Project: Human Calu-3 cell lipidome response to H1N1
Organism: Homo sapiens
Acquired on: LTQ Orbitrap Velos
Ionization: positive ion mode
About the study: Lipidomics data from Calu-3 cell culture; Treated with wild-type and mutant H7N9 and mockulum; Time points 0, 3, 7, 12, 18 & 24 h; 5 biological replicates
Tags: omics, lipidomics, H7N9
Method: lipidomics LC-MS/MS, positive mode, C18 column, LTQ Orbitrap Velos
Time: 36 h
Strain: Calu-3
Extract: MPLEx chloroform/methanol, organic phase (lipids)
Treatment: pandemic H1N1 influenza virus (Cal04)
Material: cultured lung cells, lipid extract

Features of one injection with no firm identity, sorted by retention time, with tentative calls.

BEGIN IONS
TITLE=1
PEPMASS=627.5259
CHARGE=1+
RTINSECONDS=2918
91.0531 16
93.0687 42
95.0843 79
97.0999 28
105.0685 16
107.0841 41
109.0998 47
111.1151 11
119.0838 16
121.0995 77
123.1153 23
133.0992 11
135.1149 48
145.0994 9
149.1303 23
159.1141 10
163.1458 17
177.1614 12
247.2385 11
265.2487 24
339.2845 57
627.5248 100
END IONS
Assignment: Tentative composition C41H69O4+. What was isolated is the M+2 isotope of that ion.

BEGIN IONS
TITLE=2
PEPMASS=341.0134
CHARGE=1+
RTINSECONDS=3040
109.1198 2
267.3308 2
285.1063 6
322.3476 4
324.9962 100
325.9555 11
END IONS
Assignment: Candidate ion formulas, none certain: C13H14BrN2O4+, score 0.12.

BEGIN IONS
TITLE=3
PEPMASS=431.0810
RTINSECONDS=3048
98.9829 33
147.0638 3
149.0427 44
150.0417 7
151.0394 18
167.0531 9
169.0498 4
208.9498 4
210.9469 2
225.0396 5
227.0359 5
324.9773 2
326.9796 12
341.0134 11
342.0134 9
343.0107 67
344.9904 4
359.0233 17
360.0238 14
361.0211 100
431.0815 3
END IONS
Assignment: Reads as inorganic or metal-containing ion. This scan alone may not settle the call. Estimated probability 0.70.

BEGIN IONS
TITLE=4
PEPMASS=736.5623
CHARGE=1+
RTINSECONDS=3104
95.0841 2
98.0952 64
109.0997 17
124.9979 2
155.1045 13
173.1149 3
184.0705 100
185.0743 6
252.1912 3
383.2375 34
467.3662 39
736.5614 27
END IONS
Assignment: Tentative composition C43H79NO6P+.

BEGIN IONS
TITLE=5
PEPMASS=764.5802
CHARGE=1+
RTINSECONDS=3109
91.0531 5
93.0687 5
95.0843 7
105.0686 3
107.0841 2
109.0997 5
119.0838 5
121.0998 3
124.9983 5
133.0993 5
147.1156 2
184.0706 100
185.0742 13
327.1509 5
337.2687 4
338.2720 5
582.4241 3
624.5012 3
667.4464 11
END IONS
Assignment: Tentative composition C41H83NO9P+. This scan alone may not settle the call.

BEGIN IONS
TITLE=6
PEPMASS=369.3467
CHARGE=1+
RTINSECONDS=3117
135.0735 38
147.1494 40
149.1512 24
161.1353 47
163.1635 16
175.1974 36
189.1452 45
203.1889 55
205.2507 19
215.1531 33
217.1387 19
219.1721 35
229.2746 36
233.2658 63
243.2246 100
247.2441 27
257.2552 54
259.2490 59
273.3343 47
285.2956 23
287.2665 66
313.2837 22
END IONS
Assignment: Losses from the precursor: C4H8 to 313.2837. Low-mass fragments fit 147.1494 C7H19N2O+.

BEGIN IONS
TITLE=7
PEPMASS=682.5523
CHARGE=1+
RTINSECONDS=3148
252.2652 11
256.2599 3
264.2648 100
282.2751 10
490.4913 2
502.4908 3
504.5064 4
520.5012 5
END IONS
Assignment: Reads as inorganic or metal-containing ion. This scan alone may not settle the call. Estimated probability 0.78.

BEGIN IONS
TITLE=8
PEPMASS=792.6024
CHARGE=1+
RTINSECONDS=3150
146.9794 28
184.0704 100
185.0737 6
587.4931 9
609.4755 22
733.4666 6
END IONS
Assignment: Tentative composition C43H85NO9P+. What was isolated is the M+2 isotope of that ion.

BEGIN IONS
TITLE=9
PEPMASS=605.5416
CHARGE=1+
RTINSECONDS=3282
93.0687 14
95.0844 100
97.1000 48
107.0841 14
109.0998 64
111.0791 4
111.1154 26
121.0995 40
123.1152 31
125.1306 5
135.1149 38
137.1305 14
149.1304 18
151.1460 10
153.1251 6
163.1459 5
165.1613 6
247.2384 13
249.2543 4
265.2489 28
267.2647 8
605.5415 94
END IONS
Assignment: Tentative composition C39H71O4+. What was isolated is the M+2 isotope of that ion.

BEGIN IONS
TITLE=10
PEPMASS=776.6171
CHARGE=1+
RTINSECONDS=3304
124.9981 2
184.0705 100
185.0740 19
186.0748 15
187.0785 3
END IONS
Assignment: Tentative composition C43H87NO8P+. This scan alone may not settle the call.

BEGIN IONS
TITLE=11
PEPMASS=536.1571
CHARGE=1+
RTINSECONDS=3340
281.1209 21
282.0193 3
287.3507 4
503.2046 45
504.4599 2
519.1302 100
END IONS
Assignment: Reads as siloxane background ion. This scan alone may not settle the call. Estimated probability 0.93.

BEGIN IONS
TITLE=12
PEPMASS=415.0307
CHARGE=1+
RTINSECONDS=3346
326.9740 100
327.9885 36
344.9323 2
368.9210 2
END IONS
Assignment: Reads as inorganic or metal-containing ion. This scan alone may not settle the call. Estimated probability 0.78.

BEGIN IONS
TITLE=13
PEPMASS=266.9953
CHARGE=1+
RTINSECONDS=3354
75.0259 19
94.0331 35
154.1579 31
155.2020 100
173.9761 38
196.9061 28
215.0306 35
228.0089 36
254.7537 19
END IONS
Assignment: Reads as inorganic or metal-containing ion. This scan alone may not settle the call. Estimated probability 0.78.

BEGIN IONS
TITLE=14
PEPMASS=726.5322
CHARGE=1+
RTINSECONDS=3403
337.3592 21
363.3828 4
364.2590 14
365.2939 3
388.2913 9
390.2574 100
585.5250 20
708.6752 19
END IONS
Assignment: A weak lead: PE O-34:2, C39H76NO7P, [M+Na]+. What was isolated is the M+2 isotope of that ion. Estimated probability 0.59.

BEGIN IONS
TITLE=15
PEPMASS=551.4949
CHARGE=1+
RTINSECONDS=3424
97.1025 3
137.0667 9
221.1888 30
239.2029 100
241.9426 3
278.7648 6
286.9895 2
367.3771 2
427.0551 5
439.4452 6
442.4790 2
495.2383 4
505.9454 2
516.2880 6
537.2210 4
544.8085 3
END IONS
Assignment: Tentative composition C35H65O4+. What was isolated is the M+2 isotope of that ion.
